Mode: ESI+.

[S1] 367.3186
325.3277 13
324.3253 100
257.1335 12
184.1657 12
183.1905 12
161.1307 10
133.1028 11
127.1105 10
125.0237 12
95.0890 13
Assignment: Fragments with one fitting formula: 125.0237 C6H5O3+. No formula scored well. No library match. tR 9.7 min.

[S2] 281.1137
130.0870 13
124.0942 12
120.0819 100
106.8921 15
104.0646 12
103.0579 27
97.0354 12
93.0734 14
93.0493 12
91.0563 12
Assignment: Likely formula C13H16N2O5 ([M+H]+, ion C13H17N2O5+). Much of the strong signal is not assigned to this ion. tR 2.7 min.

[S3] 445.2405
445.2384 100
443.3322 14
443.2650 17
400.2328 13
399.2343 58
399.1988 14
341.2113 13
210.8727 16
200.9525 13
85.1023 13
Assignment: Neutral losses: CH2O2 to 399.2343, C2H6O to 399.1988. No formula scored well. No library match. tR 13.0 min.

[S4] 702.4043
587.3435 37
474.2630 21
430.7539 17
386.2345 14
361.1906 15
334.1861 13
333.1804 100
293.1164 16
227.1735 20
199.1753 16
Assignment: No formula scored well. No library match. tR 6.1 min.

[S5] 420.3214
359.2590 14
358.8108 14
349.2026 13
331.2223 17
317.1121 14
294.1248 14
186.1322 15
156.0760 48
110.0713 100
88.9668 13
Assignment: Likely formula C24H41N3O3 ([M+H]+, ion C24H42N3O3+). tR 6.7 min.

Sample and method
Species: Mus musculus
MS platform: maXis
Preparation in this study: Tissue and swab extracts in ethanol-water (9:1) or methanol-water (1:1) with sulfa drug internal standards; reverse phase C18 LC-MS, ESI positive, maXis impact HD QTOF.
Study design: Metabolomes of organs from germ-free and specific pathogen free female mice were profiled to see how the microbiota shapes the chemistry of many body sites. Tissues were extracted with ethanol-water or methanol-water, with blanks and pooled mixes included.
Sample metadata: sex: female; health: healthy; method: extraction ethanol-water (9:1); C18 positive ESI; extract: ethanol-water (9:1); genotype: germ free
Title: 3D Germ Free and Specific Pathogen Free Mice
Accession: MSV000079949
